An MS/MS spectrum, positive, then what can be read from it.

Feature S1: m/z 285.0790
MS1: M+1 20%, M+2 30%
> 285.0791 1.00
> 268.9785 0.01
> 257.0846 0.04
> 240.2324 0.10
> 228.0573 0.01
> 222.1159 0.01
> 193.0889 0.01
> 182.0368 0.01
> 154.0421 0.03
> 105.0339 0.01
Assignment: Precursor loses CO to 257.0846. C16H14ClN2O+; most likely C16H13ClN2O as [M+H]+. No structure assigned. Elutes at 97 s.

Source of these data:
Organism: Danio rerio
MS platform: Thermo Q Exactive HF-X Orbitrap
Genotype: wild type
Time: 4 weeks
Method: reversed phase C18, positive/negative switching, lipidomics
Material: muscle
Sample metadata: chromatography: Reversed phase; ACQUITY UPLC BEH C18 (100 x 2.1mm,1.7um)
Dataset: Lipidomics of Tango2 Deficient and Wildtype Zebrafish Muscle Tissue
